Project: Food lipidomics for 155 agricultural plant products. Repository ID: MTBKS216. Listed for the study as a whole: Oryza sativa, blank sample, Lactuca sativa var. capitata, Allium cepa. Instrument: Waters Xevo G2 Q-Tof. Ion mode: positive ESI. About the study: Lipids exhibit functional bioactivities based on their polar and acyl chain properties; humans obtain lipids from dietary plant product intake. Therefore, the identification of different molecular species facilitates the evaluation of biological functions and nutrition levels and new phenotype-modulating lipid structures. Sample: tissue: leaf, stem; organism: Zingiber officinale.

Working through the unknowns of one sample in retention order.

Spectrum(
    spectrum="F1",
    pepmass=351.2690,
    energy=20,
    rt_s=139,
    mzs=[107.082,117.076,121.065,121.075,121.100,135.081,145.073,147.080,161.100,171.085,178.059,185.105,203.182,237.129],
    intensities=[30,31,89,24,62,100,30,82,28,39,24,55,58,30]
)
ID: Tentative composition C25H35O+. This ion alone may not settle the call. Some main peaks are unassigned, so the spectrum may be mixed.

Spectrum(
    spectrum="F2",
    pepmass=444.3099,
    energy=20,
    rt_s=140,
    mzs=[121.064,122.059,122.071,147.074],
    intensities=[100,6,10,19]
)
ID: Tentative composition C27H42NO4+. This scan alone may not settle the call.

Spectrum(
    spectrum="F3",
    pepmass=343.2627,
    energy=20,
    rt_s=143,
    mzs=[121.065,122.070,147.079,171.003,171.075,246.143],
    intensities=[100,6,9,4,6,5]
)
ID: Tentative composition C23H35O2+.

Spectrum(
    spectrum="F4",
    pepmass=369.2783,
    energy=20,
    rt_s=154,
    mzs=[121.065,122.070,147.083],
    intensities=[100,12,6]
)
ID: Fragments with one fitting formula: 121.065 C8H9O+. Candidate ion formulas, none certain: C25H37O2+ 0.67.

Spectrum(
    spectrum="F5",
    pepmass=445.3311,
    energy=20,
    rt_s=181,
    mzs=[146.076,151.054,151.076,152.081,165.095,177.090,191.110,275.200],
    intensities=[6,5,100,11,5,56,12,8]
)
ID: [M+H]+ of C28H44O4; best candidate, uncertain: CCCCCC1CC(CCc2ccc(OC)c(OC)c2)OC(C=C(C)CCC=C(C)C)O1.
Chance of each structure for C28H44O4 [M+H]+: CCCCCC1CC(CCc2ccc(OC)c(OC)c2)OC(C=C(C)CCC=C(C)C)O1 0.65 | none of these 0.35

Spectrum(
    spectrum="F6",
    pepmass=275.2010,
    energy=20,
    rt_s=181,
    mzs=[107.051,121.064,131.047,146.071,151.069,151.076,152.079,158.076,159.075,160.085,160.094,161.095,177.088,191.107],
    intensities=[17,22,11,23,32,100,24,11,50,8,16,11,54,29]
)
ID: Tentative composition C18H27O2+. Some main peaks are unassigned, so the spectrum may be mixed.

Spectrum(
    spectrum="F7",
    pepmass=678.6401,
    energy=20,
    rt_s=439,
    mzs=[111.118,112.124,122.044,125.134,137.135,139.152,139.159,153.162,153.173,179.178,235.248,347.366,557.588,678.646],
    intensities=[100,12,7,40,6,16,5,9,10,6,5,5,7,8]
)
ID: Tentative composition C43H84NO4+. This scan alone may not settle the call.

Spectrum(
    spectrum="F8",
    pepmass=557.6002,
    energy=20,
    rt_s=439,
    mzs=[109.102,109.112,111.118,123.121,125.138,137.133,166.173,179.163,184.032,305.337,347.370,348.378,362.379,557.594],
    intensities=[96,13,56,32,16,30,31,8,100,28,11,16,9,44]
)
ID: Fragments with one fitting formula: 137.133 C10H17+.

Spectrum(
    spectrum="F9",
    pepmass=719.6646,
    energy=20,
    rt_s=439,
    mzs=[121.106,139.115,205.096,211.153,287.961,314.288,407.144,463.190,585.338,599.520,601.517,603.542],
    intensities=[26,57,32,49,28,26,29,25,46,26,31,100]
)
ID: Tentative composition C45H87N2O4+. This ion alone may not settle the call. Some main peaks are unassigned, so the spectrum may be mixed.
